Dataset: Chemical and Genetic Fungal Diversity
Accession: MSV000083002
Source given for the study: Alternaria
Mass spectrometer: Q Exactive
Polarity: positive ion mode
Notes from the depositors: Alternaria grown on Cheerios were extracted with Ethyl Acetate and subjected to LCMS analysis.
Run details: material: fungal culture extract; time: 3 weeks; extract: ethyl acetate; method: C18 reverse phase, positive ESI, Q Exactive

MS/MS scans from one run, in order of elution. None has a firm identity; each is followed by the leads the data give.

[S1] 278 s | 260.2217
strong (>30%): 76.076 [C3H10NO+ (C11H20O2 lost)] 83.085 [C6H11+ (C8H19NO3 lost)] 102.055 [C4H8NO2+ (C10H22O lost)] 214.122 242.211 [C14H28NO2+ (H2O lost)] 260.223 [precursor]
medium (5-30%): 58.065 [C3H8N+] 74.024 [C2H4NO2+ (C12H26O lost)] 177.091 205.086
What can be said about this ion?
Ion formula probably C14H30NO3+.
Chance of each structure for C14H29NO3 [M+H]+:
3-hydroxy-N-[(2S)-1-hydroxypropan-2-yl]-2-methyldecanamide, CCCCCCCC(O)C(C)C(=O)NC(C)CO (0.06)
CCCCCCCCCC(O)CC(=O)NCCO (in silico) (0.05)
something else (0.89)

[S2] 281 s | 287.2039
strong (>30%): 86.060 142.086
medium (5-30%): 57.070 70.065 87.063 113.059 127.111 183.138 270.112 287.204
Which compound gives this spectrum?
Ion formula C15H28NO4+; adduct and structure open. What was isolated is the M+1 isotope of that ion.

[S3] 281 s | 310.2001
strong (>30%): 70.065 [C4H8N+] 250.180 [C15H24NO2+ (C2H4O2 lost)] 310.200 [precursor]
medium (5-30%): 96.044 [C5H6NO+] 125.096 [C8H13O+ (C9H15NO3 lost)] 126.091 [C7H12NO+ (C10H16O3 lost)] 130.086 [C6H12NO2+ (C11H16O2 lost)] 230.982 268.190 [C15H26NO3+ (C2H2O lost)] 292.188
Best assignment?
Ion formula probably C17H28NO4+. A better scan would help confirm this.

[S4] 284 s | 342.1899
strong (>30%): 300.180 [C15H26NO5+ (C2H2O lost)] 302.172
medium (5-30%): 74.096 [C4H12N+] 102.055 [C4H8NO2+] 120.065 [C4H10NO3+] 125.096 [C8H13O+] 144.065 [C6H10NO3+ (C11H18O3 lost)] 181.122 [C11H17O2+ (C6H11NO4 lost)] 254.174 [C14H24NO3+ (C3H4O3 lost)] 282.170 [C15H24NO4+ (C2H4O2 lost)]
What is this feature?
Ion formula probably C17H28NO6+.

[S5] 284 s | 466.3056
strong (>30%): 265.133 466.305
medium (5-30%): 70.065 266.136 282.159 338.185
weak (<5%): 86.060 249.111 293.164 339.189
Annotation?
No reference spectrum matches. Tentative formulas, best first: C28H40N3O3+ 0.37. Low-mass fragments fit 70.065 C4H8N+.

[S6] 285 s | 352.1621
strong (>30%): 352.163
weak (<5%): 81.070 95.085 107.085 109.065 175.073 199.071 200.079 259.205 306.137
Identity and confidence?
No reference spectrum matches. No confident formula. Low-mass fragments fit 109.065 C7H9O+, 107.085 C8H11+, 95.085 C7H11+, 81.070 C6H9+.

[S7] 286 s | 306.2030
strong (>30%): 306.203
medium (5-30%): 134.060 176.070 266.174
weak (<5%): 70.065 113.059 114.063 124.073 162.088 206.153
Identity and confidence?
Ion formula C16H29NNaO3+; adduct and structure open. This ion alone may not settle the call.

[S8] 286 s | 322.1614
strong (>30%): 322.162 [precursor]
medium (5-30%): 276.156 [C14H23NNaO3+ (CH2O2 lost)]
weak (<5%): 70.064 [C4H8N+] 138.016 [C4H5NNaO3+ (C11H20O2 lost)] 277.159 282.205 287.212
What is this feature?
Ion C15H25NNaO5+, likely [M+Na]+ of C15H25NO5; structure open. This ion alone may not settle the call.

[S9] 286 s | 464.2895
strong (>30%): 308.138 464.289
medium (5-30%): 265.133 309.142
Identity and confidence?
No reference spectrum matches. Tentative formulas, best first: C28H38N3O3+ 0.87. Top candidate: [M+H]+ of C28H37N3O3. If C28H38N3O3+: peaks explained: 308.138 C18H18N3O2+, 265.133 C17H17N2O+.

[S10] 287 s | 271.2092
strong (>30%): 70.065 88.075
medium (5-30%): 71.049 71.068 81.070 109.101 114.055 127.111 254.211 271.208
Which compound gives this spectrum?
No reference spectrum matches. No confident formula. Low-mass fragments fit 127.111 C8H15O+, 109.101 C8H13+, 88.075 C4H10NO+, 81.070 C6H9+, 71.049 C4H7O+, 70.065 C4H8N+.

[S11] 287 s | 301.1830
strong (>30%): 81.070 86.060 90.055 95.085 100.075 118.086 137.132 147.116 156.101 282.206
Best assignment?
Ion formula probably C15H26NO5+. What was isolated is the M+1 isotope of that ion.

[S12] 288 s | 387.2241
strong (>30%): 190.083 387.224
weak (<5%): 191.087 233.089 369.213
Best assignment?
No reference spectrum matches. Tentative formulas, best first: C20H32N2NaO4+ 0.10.

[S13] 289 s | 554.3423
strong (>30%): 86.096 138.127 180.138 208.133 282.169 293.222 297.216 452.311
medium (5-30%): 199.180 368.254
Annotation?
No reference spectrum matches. Tentative formulas, best first: C28H48N3O8+ 0.22. Low-mass fragments fit 138.127 C9H16N+, 86.096 C5H12N+.

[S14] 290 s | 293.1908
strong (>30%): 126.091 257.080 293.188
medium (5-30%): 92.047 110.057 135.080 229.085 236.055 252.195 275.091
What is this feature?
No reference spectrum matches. No confident formula. Low-mass fragments fit 135.080 C9H11O+.

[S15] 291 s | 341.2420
strong (>30%): 70.065 [C4H8N+] 116.070 [C5H10NO2+] 182.117 [C10H16NO2+ (C8H17NO2 lost)] 250.179 [C15H24NO2+ (C3H9NO2 lost)] 296.185 [C16H26NO4+ (C2H7N lost)]
medium (5-30%): 74.096 [C4H12N+] 114.055 [C5H8NO2+] 125.096 [C8H13O+] 251.183 278.174 [C16H24NO3+ (C2H9NO lost)]
What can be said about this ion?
Ion formula probably C18H33N2O4+. A better scan would help confirm this.

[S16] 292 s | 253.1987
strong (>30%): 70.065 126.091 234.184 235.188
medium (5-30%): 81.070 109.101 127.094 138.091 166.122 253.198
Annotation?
Ion formula probably C15H26NO2+. What was isolated is the M+1 isotope of that ion.

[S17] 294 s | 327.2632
strong (>30%): 84.081 [C5H10N+] 102.091 [C5H12NO+] 128.070 [C6H10NO2+ (C12H25NO lost)] 282.206 [C16H28NO3+ (C2H7N lost)]
medium (5-30%): 70.065 [C4H8N+] 81.070 [C6H9+] 125.096 [C8H13O+] 137.132 [C10H17+ (C8H18N2O3 lost)] 264.195 [C16H26NO2+ (C2H9NO lost)] 283.209
Annotation?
Ion formula probably C18H35N2O3+.

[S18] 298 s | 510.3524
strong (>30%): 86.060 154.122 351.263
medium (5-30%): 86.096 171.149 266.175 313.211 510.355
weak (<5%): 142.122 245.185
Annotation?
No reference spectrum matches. Tentative formulas, best first: C27H48N3O6+ 0.57. Top candidate: [M+H]+ of C27H47N3O6. If C27H48N3O6+: assigned ions: 351.263 C20H35N2O3+, 313.211 C16H29N2O4+, 266.175 C15H24NO3+, 245.185 C12H25N2O3+, 171.149 C9H19N2O+, 154.122 C9H16NO+, 142.122 C8H16NO+, 86.096 C5H12N+, 86.060 C4H8NO+.

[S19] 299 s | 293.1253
strong (>30%): 257.080 293.125 [precursor]
medium (5-30%): 95.049 [C6H7O+ (C10H11N2NaO lost)] 126.091 [C7H12NO+ (C9H6NNaO lost)] 135.080 [C9H11O+ (C7H7N2NaO lost)] 229.085 236.055 [C12H9N2NaO2+•] 252.195 275.091 275.200
Which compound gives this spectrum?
Ion formula probably C16H18N2NaO2+.
Chance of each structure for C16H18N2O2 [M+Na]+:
ciproxifan, O=C(c1ccc(OCCCc2cnc[nH]2)cc1)C1CC1 (0.35)
bis(4-ethoxyphenyl)diazene, CCOc1ccc(N=Nc2ccc(OCC)cc2)cc1 (0.04)
something else (0.61)

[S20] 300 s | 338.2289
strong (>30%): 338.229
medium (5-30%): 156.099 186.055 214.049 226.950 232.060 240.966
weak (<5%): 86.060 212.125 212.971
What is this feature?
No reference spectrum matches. No confident formula. Low-mass fragments fit 86.060 C4H8NO+.

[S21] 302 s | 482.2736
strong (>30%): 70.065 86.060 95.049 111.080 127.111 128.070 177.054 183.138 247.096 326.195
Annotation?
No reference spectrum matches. Tentative formulas, best first: C25H40NO8+ 0.88. If C25H40NO8+: assigned ions: 326.195 C17H28NO5+, 247.096 C14H15O4+, 183.138 C11H19O2+, 177.054 C10H9O3+, 127.111 C8H15O+, 111.080 C7H11O+, 95.049 C6H7O+.

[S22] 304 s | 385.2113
strong (>30%): 385.211 [precursor]
medium (5-30%): 86.060 [C4H8NO+] 300.159 [C18H22NO3+ (C4H7NO lost)]
weak (<5%): 81.070 [C6H9+] 188.070 [C11H10NO2+ (C11H19NO2 lost)] 217.073 [C12H11NO3+•] 244.133 [C15H18NO2+ (C7H11NO2 lost)] 256.169 [C17H22NO+ (C5H7NO3 lost)] 272.164 [C17H22NO2+ (C5H7NO2 lost)] 301.162
What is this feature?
Ion formula probably C22H29N2O4+. This ion alone may not settle the call.

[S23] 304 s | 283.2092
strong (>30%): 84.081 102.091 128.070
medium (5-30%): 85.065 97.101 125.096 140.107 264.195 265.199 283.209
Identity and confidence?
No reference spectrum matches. No confident formula. Low-mass fragments fit 125.096 C8H13O+, 102.091 C5H12NO+, 97.101 C7H13+, 85.065 C5H9O+, 84.081 C5H10N+.

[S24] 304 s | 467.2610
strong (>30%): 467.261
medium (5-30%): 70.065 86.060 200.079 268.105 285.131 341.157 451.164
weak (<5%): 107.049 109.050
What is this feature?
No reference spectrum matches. No confident formula. Low-mass fragments fit 109.050 C3H9O4+, 107.049 C7H7O+, 86.060 C4H8NO+, 70.065 C4H8N+.

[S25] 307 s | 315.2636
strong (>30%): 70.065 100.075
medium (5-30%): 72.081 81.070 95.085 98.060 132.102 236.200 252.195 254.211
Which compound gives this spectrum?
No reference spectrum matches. Tentative formulas, best first: C17H35N2O3+ 0.44. Low-mass fragments fit 132.102 C6H14NO2+, 100.075 C5H10NO+, 98.060 C5H8NO+, 95.085 C7H11+, 81.070 C6H9+, 72.081 C4H10N+, 70.065 C4H8N+.

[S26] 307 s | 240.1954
strong (>30%): 69.070 [C5H9+ (C9H17NO2 lost)] 84.081 [C5H10N+ (C9H16O2 lost)] 139.111 [C9H15O+ (C5H11NO lost)] 198.112 240.195 [precursor]
medium (5-30%): 55.054 [C4H7+ (C10H19NO2 lost)] 102.091 [C5H12NO+ (C9H14O lost)] 153.091 [C9H13O2+ (C5H13N lost)] 199.115
weak (<5%): 140.115
Best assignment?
Ion C14H26NO2+, likely [M+H]+ of C14H25NO2; structure open.

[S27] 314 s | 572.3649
strong (>30%): 176.068 373.209 572.365 [precursor]
medium (5-30%): 72.081 [C4H10N+] 170.190 [C11H24N+] 271.237 [C15H31N2O2+] 374.212 375.225 390.235 531.262
Best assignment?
Ion C27H50N5O8+, likely [M+H]+ of C27H49N5O8; structure open. A better scan would help confirm this.

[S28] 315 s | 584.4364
strong (>30%): 86.096 [C5H12N+] 199.180 [C11H23N2O+] 227.175 [C12H23N2O2+]
medium (5-30%): 228.178 245.185 [C12H25N2O3+] 340.258 [C18H34N3O3+] 358.269 [C18H36N3O4+] 425.347 [C23H45N4O3+ (C7H13NO3 lost)] 453.342 [C24H45N4O4+ (C6H13NO2 lost)] 584.439 [precursor]
Identity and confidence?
Tentatively CC(C)CC(N)C(=O)NC(CC(C)C)C(=O)NC(CC(C)C)C(=O)NC(CC(C)C)C(=O)NC(CC(C)C)C(=O)O or a related isomer (C30H57N5O6, [M+H]+).
Chance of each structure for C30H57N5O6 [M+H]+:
CC(C)CC(N)C(=O)NC(CC(C)C)C(=O)NC(CC(C)C)C(=O)NC(CC(C)C)C(=O)NC(CC(C)C)C(=O)O (0.24)
something else (0.76)

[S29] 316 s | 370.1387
strong (>30%): 147.091 [C9H11N2+] 324.133 [C18H18N3O3+ (CH2O2 lost)]
medium (5-30%): 93.070 [C7H9+] 107.085 [C8H11+] 148.095 163.148 188.037 205.158 287.200 352.126
What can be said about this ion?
Ion C19H20N3O5+, likely [M+H]+ of C19H19N3O5; structure open. A better scan would help confirm this.

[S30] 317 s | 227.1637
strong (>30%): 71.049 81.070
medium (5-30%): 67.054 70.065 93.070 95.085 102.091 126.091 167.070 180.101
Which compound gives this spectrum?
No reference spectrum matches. No confident formula. Low-mass fragments fit 95.085 C7H11+, 93.070 C7H9+, 81.070 C6H9+, 71.049 C4H7O+, 67.054 C5H7+.

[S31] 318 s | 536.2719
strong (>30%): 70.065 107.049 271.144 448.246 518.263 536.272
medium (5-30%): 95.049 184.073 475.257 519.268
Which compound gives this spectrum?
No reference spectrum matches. Tentative formulas, best first: C28H39N3NaO6+ 0.15. Precursor loses H2O to 518.263. Low-mass fragments fit 107.049 C7H7O+, 95.049 C6H7O+, 70.065 C4H8N+.

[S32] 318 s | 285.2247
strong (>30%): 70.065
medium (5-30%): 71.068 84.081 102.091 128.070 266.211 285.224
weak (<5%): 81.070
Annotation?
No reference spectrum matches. No confident formula. Low-mass fragments fit 102.091 C5H12NO+, 84.081 C5H10N+, 70.065 C4H8N+.

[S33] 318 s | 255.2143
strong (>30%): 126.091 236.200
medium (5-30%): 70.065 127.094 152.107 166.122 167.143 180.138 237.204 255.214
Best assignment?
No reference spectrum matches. No confident formula.

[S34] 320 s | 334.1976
strong (>30%): 292.188 [C15H27NNaO3+ (C2H2O lost)] 302.172 [C16H25NNaO3+ (CH4O lost)] 334.198 [precursor]
medium (5-30%): 270.042 274.177 [C15H25NNaO2+ (C2H4O2 lost)] 288.052 293.058 293.125 293.191 316.151
What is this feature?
Ion C17H29NNaO4+, likely [M+Na]+ of C17H29NO4; structure open.
